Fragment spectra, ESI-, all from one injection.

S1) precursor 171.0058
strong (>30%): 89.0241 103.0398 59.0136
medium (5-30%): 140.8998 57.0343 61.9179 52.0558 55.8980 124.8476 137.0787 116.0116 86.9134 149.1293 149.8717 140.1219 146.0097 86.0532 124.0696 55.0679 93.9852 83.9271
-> Unknown. Eluted at 7.4 min. CE 25.

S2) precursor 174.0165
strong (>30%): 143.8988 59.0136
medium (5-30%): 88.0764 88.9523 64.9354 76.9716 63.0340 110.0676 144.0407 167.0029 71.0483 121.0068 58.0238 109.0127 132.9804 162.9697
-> Not annotated. Eluted at 9.0 min. CE 25.

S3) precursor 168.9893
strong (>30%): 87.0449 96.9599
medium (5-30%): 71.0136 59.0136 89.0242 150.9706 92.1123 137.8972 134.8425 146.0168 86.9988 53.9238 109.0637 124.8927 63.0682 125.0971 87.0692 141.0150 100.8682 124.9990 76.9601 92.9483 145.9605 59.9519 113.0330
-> Not annotated. Eluted at 15.8 min. CE 25.

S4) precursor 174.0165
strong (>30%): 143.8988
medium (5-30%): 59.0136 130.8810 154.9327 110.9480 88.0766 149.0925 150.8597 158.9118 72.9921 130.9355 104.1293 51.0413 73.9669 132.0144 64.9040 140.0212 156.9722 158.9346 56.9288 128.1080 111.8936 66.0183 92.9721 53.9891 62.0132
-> No annotation. Eluted at 8.6 min. CE 25.

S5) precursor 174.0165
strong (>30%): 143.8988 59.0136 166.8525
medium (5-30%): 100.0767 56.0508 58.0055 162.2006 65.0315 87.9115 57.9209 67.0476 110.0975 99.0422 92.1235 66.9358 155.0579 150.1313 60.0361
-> No confident match or formula. Eluted at 7.4 min. CE 25.

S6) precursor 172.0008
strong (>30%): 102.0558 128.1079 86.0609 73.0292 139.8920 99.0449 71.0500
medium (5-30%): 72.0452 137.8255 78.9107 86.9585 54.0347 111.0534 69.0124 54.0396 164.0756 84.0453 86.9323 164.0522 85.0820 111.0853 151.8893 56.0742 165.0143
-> Unknown. Eluted at 12.6 min. CE 25.

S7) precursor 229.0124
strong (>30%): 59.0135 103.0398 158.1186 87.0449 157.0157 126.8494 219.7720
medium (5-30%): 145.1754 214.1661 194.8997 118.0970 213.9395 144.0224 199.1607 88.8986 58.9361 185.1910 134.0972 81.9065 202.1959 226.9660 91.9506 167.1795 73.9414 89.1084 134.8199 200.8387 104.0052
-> Ion formula probably C5H10O8P-. This scan alone may not settle the call. Much of the strong signal is not assigned to this ion. Eluted at 8.5 min. CE 30.

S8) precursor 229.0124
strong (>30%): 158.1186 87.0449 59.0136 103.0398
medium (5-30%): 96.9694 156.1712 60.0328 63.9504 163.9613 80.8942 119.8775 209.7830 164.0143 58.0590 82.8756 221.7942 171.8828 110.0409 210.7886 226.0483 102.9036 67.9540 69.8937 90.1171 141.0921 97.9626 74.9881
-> Ion formula C5H10O8P-; adduct and structure open. This scan alone may not settle the call. Much of the strong signal is not assigned to this ion. Eluted at 9.9 min. CE 30.

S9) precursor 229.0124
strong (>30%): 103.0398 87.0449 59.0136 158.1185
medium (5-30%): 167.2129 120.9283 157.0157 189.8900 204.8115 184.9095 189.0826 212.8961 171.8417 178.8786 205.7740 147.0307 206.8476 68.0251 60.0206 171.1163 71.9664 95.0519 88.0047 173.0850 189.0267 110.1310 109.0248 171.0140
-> Ion formula probably C5H10O8P-. Much of the strong signal is not assigned to this ion. Eluted at 6.6 min. CE 30.

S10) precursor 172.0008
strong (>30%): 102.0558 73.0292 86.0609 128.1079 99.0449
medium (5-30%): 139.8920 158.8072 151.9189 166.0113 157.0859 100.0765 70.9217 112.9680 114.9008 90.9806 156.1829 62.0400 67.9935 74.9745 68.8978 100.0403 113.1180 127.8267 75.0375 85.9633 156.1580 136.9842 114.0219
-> Unknown. Eluted at 12.3 min. CE 25.

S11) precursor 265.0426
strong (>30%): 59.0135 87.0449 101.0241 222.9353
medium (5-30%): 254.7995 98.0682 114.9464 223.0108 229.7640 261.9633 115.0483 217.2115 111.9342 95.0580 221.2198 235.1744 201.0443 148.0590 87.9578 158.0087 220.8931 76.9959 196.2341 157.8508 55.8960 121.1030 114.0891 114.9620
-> Reads as inorganic or metal-containing ion. This scan alone may not settle the call. Estimated probability 0.78. Eluted at 6.2 min. CE 20.

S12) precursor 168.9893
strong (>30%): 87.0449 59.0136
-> Not annotated. Eluted at 13.9 min. CE 25.

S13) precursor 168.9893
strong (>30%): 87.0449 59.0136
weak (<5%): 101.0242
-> Unknown. Eluted at 9.0 min. CE 25.

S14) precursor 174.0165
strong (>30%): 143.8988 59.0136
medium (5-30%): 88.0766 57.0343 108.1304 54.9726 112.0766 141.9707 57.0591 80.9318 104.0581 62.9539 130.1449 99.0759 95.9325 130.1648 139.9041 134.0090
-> No confident match or formula. Eluted at 8.1 min. CE 25.

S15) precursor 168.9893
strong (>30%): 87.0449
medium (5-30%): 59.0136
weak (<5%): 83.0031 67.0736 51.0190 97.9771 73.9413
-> Unknown. Eluted at 6.6 min. CE 25.

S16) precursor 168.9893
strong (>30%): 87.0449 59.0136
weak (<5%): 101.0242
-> Unknown. Eluted at 10.1 min. CE 25.

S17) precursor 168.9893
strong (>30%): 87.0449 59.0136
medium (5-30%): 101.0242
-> Unassigned. Eluted at 9.7 min. CE 25.

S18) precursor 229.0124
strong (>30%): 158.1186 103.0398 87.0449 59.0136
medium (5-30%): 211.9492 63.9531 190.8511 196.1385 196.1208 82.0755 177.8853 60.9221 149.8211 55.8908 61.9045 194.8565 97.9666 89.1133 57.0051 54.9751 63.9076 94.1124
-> Ion formula C5H10O8P-; adduct and structure open. This scan alone may not settle the call. Much of the strong signal is not assigned to this ion. Eluted at 9.3 min. CE 30.

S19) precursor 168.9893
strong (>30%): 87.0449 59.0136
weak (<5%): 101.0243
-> Unassigned. Eluted at 8.7 min. CE 25.

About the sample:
Mass spectrometer: Thermo Scientific Orbitrap Fusion
Run type: blank
Dataset: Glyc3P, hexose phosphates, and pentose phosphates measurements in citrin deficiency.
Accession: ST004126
